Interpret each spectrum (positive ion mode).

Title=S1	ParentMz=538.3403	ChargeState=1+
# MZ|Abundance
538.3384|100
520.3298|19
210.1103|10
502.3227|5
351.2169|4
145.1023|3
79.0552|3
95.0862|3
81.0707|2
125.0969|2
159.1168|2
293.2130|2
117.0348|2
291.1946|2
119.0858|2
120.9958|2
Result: Mass differences fit H2O to 520.3298. Fragments with one fitting formula: 159.1168 C12H15+, 145.1023 C11H13+, 125.0969 C8H13O+, 119.0858 C9H11+, 95.0862 C7H11+, 81.0707 C6H9+, 79.0552 C6H7+. Formula: undetermined. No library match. Elutes at 7.3 min.

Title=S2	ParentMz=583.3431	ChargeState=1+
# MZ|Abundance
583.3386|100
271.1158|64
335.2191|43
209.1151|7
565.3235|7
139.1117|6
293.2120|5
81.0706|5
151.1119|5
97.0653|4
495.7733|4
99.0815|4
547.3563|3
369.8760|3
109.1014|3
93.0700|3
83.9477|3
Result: Fragments with one fitting formula: 99.0815 C6H11O+, 97.0653 C6H9O+, 81.0706 C6H9+. Formula: undetermined. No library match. Elutes at 7.3 min.

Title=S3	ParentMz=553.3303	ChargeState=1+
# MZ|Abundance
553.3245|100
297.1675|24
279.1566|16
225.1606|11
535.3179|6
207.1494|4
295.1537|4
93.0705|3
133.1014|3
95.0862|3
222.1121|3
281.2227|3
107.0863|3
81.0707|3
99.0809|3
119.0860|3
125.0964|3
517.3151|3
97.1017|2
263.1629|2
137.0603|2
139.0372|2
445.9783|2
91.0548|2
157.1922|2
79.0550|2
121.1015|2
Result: Fragments with one fitting formula: 133.1014 C10H13+, 121.1015 C9H13+, 119.0860 C9H11+, 107.0863 C8H11+, 99.0809 C6H11O+, 97.1017 C7H13+, 95.0862 C7H11+, 93.0705 C7H9+, 91.0548 C7H7+, 81.0707 C6H9+, 79.0550 C6H7+. Formula: undetermined. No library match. Elutes at 7.3 min.

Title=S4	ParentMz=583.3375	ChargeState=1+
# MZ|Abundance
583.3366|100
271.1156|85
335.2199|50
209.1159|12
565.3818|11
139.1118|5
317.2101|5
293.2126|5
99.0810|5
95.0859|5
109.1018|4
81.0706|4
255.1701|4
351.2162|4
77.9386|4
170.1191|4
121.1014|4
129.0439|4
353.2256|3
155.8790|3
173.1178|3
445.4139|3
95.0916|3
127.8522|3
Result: Fragments with one fitting formula: 109.1018 C8H13+, 99.0810 C6H11O+, 95.0859 C7H11+, 81.0706 C6H9+. Formula: undetermined. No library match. Elutes at 7.3 min.

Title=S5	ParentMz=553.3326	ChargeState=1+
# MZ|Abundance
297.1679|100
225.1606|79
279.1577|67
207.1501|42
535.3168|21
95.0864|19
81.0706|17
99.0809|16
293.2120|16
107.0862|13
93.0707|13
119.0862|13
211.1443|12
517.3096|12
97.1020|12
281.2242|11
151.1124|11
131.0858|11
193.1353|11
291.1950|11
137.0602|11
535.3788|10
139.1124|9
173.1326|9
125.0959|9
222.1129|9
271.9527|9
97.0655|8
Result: Fragments with one fitting formula: 173.1326 C13H17+, 151.1124 C10H15O+, 139.1124 C9H15O+, 131.0858 C10H11+, 119.0862 C9H11+, 107.0862 C8H11+, 99.0809 C6H11O+, 97.1020 C7H13+, 97.0655 C6H9O+, 95.0864 C7H11+, 93.0707 C7H9+, 81.0706 C6H9+. Formula: undetermined. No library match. Elutes at 7.3 min.

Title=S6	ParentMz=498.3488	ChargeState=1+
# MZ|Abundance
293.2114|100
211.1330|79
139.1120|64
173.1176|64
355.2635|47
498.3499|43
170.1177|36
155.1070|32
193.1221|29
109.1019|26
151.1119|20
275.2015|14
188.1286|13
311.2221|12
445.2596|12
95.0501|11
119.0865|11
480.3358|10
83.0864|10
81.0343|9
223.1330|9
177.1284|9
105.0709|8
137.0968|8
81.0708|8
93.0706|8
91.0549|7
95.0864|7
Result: Fragments with one fitting formula: 137.0968 C9H13O+, 119.0865 C9H11+, 109.1019 C8H13+, 105.0709 C8H9+, 95.0864 C7H11+, 95.0501 C6H7O+, 93.0706 C7H9+, 91.0549 C7H7+, 83.0864 C6H11+, 81.0708 C6H9+, 81.0343 C5H5O+. Formula: undetermined. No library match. Elutes at 7.3 min.

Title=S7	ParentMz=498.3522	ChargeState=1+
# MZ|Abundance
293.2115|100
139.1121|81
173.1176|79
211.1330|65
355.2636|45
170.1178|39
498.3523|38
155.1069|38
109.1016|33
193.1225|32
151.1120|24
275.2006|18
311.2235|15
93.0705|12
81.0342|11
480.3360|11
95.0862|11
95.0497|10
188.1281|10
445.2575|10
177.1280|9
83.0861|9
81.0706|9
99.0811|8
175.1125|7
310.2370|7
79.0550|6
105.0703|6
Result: Fragments with one fitting formula: 109.1016 C8H13+, 105.0703 C8H9+, 99.0811 C6H11O+, 95.0862 C7H11+, 95.0497 C6H7O+, 93.0705 C7H9+, 83.0861 C6H11+, 81.0706 C6H9+, 81.0342 C5H5O+, 79.0550 C6H7+. Formula: undetermined. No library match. Elutes at 7.3 min.

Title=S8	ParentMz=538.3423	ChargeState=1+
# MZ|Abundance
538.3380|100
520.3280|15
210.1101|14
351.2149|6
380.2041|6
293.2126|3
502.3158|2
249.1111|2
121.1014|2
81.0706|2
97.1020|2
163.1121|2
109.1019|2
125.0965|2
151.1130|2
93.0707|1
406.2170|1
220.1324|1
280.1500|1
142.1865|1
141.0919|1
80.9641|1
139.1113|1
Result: Fragments with one fitting formula: 151.1130 C10H15O+, 141.0919 C8H13O2+, 121.1014 C9H13+, 109.1019 C8H13+, 97.1020 C7H13+, 93.0707 C7H9+, 81.0706 C6H9+. Formula: undetermined. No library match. Elutes at 7.3 min.

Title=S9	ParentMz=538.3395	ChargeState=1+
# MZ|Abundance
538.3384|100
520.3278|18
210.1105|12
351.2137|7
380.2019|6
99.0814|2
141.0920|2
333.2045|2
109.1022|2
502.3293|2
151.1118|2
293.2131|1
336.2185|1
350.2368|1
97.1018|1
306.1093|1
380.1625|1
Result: Fragments with one fitting formula: 141.0920 C8H13O2+, 109.1022 C8H13+, 99.0814 C6H11O+, 97.1018 C7H13+. Formula: undetermined. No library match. Elutes at 7.3 min.

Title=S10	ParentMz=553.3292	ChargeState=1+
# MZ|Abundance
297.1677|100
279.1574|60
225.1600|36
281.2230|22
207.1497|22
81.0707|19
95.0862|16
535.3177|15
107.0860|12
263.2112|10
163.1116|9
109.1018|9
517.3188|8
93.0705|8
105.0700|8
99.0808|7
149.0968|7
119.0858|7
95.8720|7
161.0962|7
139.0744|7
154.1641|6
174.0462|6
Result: Fragments with one fitting formula: 149.0968 C10H13O+, 119.0858 C9H11+, 109.1018 C8H13+, 107.0860 C8H11+, 105.0700 C8H9+, 99.0808 C6H11O+, 95.0862 C7H11+, 93.0705 C7H9+, 81.0707 C6H9+. Formula: undetermined. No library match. Elutes at 7.4 min.

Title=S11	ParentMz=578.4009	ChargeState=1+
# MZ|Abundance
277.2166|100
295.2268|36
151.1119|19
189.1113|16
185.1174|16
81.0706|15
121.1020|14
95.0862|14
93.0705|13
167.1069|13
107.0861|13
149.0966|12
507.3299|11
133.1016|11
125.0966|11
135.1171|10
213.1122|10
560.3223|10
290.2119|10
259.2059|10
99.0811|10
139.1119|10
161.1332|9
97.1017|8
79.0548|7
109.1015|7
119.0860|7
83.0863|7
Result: Fragments with one fitting formula: 161.1332 C12H17+, 135.1171 C10H15+, 133.1016 C10H13+, 125.0966 C8H13O+, 121.1020 C9H13+, 119.0860 C9H11+, 109.1015 C8H13+, 107.0861 C8H11+, 99.0811 C6H11O+, 97.1017 C7H13+, 95.0862 C7H11+, 93.0705 C7H9+, 83.0863 C6H11+, 81.0706 C6H9+, 79.0548 C6H7+. Formula: undetermined. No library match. Elutes at 7.4 min.

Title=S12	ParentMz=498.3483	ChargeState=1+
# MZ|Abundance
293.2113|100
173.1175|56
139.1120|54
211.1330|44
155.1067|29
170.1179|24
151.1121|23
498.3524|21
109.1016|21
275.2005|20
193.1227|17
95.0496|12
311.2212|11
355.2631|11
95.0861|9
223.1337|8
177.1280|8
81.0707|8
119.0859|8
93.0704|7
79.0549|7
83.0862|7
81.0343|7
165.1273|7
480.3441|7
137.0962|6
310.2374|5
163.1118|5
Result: Fragments with one fitting formula: 119.0859 C9H11+, 109.1016 C8H13+, 95.0861 C7H11+, 95.0496 C6H7O+, 93.0704 C7H9+, 83.0862 C6H11+, 81.0707 C6H9+, 81.0343 C5H5O+, 79.0549 C6H7+. Formula: undetermined. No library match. Elutes at 7.4 min.

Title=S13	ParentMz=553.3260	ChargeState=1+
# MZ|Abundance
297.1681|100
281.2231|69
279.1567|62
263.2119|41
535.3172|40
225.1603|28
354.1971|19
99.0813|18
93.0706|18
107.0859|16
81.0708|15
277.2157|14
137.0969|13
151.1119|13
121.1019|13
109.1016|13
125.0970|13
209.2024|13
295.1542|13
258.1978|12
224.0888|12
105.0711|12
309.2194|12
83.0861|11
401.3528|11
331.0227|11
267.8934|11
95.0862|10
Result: Mass differences fit H2O to 535.3172. Fragments with one fitting formula: 137.0969 C9H13O+, 125.0970 C8H13O+, 121.1019 C9H13+, 109.1016 C8H13+, 107.0859 C8H11+, 99.0813 C6H11O+, 95.0862 C7H11+, 93.0706 C7H9+, 83.0861 C6H11+, 81.0708 C6H9+. Tentative formulas, best first: C30H46N2NaO6+ (score 0.09, explains 96%). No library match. Elutes at 7.4 min.

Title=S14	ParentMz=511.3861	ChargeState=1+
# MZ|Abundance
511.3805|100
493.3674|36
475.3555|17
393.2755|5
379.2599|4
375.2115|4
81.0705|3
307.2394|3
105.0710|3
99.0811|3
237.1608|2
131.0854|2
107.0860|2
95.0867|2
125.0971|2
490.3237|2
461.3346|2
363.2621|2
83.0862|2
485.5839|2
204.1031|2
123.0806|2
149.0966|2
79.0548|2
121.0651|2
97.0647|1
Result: Fragments with one fitting formula: 131.0854 C10H11+, 125.0971 C8H13O+, 107.0860 C8H11+, 105.0710 C8H9+, 99.0811 C6H11O+, 95.0867 C7H11+, 83.0862 C6H11+, 81.0705 C6H9+. Formula: undetermined. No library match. Elutes at 7.4 min.

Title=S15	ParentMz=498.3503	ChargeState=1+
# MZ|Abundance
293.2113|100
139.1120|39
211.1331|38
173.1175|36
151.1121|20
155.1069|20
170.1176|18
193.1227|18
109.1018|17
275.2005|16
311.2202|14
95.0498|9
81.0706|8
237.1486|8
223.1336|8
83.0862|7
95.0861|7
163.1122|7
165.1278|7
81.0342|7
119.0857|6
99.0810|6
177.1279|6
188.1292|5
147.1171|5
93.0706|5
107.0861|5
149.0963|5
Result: Fragments with one fitting formula: 147.1171 C11H15+, 119.0857 C9H11+, 109.1018 C8H13+, 107.0861 C8H11+, 99.0810 C6H11O+, 95.0861 C7H11+, 95.0498 C6H7O+, 93.0706 C7H9+, 83.0862 C6H11+, 81.0706 C6H9+, 81.0342 C5H5O+. Formula: undetermined. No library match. Elutes at 7.4 min.

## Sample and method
Organism or sample type: Mus musculus
MS platform: Q Exactive
Material: feces
Health: healthy
Extract: methanol-water (4:1)
Method: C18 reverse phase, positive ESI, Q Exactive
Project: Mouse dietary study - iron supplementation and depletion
Tags: Dietary study, iron, metals
